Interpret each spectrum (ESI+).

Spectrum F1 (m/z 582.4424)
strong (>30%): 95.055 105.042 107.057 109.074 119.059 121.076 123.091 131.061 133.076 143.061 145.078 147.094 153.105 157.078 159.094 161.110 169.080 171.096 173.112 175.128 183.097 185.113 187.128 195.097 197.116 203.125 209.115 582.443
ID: Low-mass fragments fit 133.076 C8H9N2+, 131.061 C8H7N2+, 121.076 C7H9N2+. Formula: undetermined. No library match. Retention 420 s.

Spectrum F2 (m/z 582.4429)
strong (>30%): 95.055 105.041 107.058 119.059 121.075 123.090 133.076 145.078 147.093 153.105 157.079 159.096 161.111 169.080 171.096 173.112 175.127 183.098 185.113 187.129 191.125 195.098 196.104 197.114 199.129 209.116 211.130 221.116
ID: Low-mass fragments fit 133.076 C8H9N2+. Formula: undetermined. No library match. Retention 421 s.

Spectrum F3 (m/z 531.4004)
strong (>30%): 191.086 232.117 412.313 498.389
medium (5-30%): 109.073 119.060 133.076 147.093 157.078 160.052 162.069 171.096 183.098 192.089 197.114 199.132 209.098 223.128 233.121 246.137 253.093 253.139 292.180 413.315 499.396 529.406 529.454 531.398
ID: Low-mass fragments fit 133.076 C8H9N2+, 119.060 C7H7N2+. Formula: undetermined. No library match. Retention 422 s.

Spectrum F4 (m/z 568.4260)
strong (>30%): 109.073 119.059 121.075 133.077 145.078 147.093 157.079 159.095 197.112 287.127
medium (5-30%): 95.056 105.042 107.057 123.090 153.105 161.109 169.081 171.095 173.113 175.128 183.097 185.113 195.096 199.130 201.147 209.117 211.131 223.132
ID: Formula: undetermined. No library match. Retention 422 s.

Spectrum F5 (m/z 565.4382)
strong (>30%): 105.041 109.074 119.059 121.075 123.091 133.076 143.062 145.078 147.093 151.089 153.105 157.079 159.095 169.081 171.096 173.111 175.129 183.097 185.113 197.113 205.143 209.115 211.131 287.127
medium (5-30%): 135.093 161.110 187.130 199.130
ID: Low-mass fragments fit 133.076 C8H9N2+. Formula: undetermined. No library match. Retention 422 s.

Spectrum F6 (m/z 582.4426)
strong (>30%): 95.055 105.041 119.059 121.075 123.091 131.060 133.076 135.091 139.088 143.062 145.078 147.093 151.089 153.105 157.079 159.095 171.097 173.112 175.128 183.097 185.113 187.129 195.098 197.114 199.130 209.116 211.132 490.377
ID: Low-mass fragments fit 135.091 C8H11N2+, 133.076 C8H9N2+, 131.060 C8H7N2+, 123.091 C7H11N2+. Formula: undetermined. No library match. Retention 423 s.

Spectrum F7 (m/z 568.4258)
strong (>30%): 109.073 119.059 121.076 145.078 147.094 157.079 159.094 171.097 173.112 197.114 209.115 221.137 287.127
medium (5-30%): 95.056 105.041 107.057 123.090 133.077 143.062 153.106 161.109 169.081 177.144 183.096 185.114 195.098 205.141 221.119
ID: Low-mass fragments fit 121.076 C7H9N2+. Formula: undetermined. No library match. Retention 423 s.

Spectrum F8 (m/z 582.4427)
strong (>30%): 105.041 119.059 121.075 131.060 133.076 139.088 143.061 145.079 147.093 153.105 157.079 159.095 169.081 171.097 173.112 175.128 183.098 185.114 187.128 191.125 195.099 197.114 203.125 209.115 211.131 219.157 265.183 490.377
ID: Low-mass fragments fit 133.076 C8H9N2+, 131.060 C8H7N2+. Formula: undetermined. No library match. Retention 424 s.

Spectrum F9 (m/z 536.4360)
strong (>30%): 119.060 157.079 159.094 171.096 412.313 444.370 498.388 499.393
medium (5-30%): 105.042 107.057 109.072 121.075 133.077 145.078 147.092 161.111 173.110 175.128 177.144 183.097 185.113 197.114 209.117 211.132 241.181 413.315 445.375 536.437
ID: Low-mass fragments fit 147.092 C9H11N2+, 121.075 C7H9N2+. Formula: undetermined. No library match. Retention 425 s.

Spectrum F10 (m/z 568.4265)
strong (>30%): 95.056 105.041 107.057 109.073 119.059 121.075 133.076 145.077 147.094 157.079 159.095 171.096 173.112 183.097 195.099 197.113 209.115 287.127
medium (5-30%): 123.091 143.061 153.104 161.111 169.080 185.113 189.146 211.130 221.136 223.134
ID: Low-mass fragments fit 133.076 C8H9N2+, 123.091 C7H11N2+. Formula: undetermined. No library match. Retention 425 s.

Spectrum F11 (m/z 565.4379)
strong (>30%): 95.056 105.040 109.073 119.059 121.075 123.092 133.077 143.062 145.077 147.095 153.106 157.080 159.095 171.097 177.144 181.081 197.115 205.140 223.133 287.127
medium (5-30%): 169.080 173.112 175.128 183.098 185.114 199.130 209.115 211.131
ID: Low-mass fragments fit 133.077 C8H9N2+, 123.092 C7H11N2+. Formula: undetermined. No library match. Retention 425 s.

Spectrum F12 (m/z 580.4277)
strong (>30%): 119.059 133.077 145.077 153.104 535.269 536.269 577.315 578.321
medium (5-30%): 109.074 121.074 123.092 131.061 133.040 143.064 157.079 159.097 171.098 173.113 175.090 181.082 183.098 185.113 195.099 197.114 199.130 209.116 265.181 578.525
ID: Low-mass fragments fit 133.077 C8H9N2+, 131.061 C8H7N2+, 123.092 C7H11N2+. Formula: undetermined. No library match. Retention 432 s.

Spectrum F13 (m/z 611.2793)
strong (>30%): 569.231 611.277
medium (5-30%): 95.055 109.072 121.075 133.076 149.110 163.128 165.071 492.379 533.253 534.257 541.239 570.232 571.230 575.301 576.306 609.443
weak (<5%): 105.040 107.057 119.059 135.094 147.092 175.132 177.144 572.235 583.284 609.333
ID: Mass differences fit HCl to 575.301, C3H6 to 569.231. Low-mass fragments fit 133.076 C8H9N2+. Formula: undetermined. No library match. Retention 440 s.

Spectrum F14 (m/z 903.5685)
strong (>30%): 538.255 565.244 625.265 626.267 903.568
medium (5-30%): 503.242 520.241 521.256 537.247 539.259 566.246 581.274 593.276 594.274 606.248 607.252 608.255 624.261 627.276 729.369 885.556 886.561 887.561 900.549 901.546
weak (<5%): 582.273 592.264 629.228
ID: Best ion formula, uncertain: C55H75N4O7+. The call may need more than this one scan. (p = 0.57). Retention 443 s.
Peaks:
  m/z 537.247 C29H35N3O7+•
  m/z 538.255 C29H36N3O7+
  m/z 565.244 C33H33N4O5+
  m/z 581.274 C34H37N4O5+
  m/z 593.276 C35H37N4O5+
  m/z 606.248 C37H36NO7+
  m/z 625.265 C35H37N4O7+
  m/z 885.556 C55H73N4O6+ (H2O lost)
  m/z 886.561 C55H74N4O6+•
  m/z 903.568 C55H75N4O7+ precursor
Structure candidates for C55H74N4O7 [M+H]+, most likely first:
  C=Cc1c(C)c2cc3nc(c4c5nc(cc6[nH]c(cc1[nH]2)c(C)c6CC)C(C)=C5C(=O)OC4(O)C(=O)OC)C(CCC(=O)OCC=C(C)CCCC(C)CCCC(C)CCCC(C)C)C3C, p=10%
  not listed, p=90%

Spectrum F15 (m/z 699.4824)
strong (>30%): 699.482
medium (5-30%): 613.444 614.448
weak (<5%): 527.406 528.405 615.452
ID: Tentative formulas, best first: C34H73N2O8P2+, score 0.10. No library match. Retention 446 s.

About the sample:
Organism or sample type: Moorena bouillonii
Acquired on: impact HD
Latitude and longitude as deposited: 13.44 N, 144.64 E
Shrimp association: nonshrimp
Extract: dichloromethane-methanol (2:1)
Setting: Guam
Material: cyanobacterial biomass
Data set: Moorena bouillonii extracts
Tags: Cyanobacterium, Moorena bouillonii
